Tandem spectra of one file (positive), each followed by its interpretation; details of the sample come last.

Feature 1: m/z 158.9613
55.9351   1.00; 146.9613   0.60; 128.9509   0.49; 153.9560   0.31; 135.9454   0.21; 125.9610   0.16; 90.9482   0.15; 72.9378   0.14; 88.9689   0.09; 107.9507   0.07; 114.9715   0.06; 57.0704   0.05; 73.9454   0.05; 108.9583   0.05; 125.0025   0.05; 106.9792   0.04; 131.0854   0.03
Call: Reads as inorganic or metal-containing ion. Retention time: 1.8 min.

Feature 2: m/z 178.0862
160.0757   1.00 "C10H10NO+ loss of H2O"; 88.0220   0.51; 178.0861   0.32 "precursor"; 132.0812   0.22 "C9H10N+ loss of CH2O2"; 132.0443   0.09 "C8H6NO+ loss of C2H6O"; 118.0647   0.07 "C8H8N+ loss of C2H4O2"; 172.9927   0.07; 115.8744   0.05
Call: Ion C10H12NO2+, likely [M+H]+ of C10H11NO2; structure open. Retention time: 1.8 min.
Structure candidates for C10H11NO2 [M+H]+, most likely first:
  3-(2-hydroxyethyl)-1,3-dihydroindol-2-one, O=C1Nc2ccccc2C1CCO, p=9%
  3-hydroxy-1,3,4,5-tetrahydro-1-benzazepin-2-one, O=C1Nc2ccccc2CCC1O, p=8%
  3a-Hydroxyfuroindoline, OC12CCOC1Nc1ccccc12, p=4%
  CC1c2ccccc2NC(=O)C1O (in silico), p=3%
  other, p=76%

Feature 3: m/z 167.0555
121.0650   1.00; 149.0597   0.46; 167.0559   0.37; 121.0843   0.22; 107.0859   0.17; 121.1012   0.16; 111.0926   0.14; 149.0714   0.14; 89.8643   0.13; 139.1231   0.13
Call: Reads as inorganic or metal-containing ion. This scan alone may not settle the call. Retention time: 1.9 min.

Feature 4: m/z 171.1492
89.0714   1.00 "C3H9N2O+ loss of C6H10"; 72.0450   0.88 "C3H6NO+ loss of C6H13N"; 171.1492   0.84 "precursor"; 83.0860   0.25 "C6H11+ loss of C3H8N2O"; 100.1126   0.12 "C6H14N+ loss of C3H5NO"; 55.0548   0.11 "C4H7+"; 142.1463   0.03
Call: Ion C9H19N2O+, likely [M+H]+ of C9H18N2O; structure open. Retention time: 1.9 min.
Structure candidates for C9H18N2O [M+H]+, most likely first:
  3-Cyclohexyl-1,1-dimethylurea, CN(C)C(=O)NC1CCCCC1, p=28%
  other, p=72%

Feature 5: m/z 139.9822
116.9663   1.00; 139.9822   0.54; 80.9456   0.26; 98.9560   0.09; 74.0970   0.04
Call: Reads as inorganic or metal-containing ion. Retention time: 1.8 min.

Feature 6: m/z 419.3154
71.0862   1.00 "C5H11+"; 149.0234   0.95 "C8H5O3+"; 85.1016   0.49 "C6H13+"; 57.0706   0.47 "C4H9+"; 223.0504   0.17; 74.8848   0.05
Call: Ion C26H43O4+, likely [M+H]+ of C26H42O4; structure open. Retention time: 1.8 min.
Structure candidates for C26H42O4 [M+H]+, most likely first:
  Diisononyl phthalate, CC(C)CCCCCCOC(=O)c1ccccc1C(=O)OCCCCCCC(C)C, p=30%
  Bis(3,5,5-trimethylhexyl) phthalate, CC(CCOC(=O)c1ccccc1C(=O)OCCC(C)CC(C)(C)C)CC(C)(C)C, p=5%
  bis(2,4-dimethylheptyl) benzene-1,2-dicarboxylate, CCCC(C)CC(C)COC(=O)c1ccccc1C(=O)OCC(C)CC(C)CCC, p=3%
  other, p=62%

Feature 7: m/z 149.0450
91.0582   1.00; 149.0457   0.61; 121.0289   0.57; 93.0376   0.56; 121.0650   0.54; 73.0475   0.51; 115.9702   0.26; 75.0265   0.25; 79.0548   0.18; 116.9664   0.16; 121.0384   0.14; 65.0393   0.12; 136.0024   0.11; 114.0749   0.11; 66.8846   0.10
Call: Small ions: 79.0548 C6H7+. No formula scored well. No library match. Retention time: 1.9 min.

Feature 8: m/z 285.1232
267.1127   1.00 "C16H15N2O2+ loss of H2O"; 223.0864   0.17 "C14H11N2O+ loss of C2H6O2"; 208.0990   0.11 "C14H12N2+•"; 285.1219   0.10 "precursor"; 249.1025   0.07 "C16H13N2O+ loss of 2 H2O"; 221.1065   0.07; 211.0856   0.05; 257.0907   0.04; 195.0912   0.04; 185.0702   0.03
Call: Tentatively Fusarindole D, O=C(CCC(O)CO)c1nccc2c1[nH]c1ccccc12 or a related isomer (C16H16N2O3, [M+H]+). Likely class: Harmala alkaloids. Retention time: 1.9 min.
Structure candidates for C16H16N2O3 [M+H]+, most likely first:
  Fusarindole D, O=C(CCC(O)CO)c1nccc2c1[nH]c1ccccc12, p=31%
  Fusarindole E, O=C(c1nccc2c1[nH]c1ccccc12)C(O)CCCO, p=8%
  CC(O)C(O)CC(=O)c1nccc2c1[nH]c1ccccc12 (in silico), p=3%
  other, p=58%

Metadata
The study covers: Botrytis cinerea, Bacillus subtilis
Instrument: Q Exactive HF
Study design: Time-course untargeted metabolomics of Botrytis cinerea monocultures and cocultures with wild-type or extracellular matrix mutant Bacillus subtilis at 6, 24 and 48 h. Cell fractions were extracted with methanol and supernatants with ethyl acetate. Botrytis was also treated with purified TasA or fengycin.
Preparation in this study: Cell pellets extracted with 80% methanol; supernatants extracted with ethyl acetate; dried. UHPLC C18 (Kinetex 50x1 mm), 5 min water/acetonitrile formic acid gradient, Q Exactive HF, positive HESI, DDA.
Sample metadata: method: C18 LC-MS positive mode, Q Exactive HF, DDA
Title: Botrytis-Bacillus - Interaction
Repository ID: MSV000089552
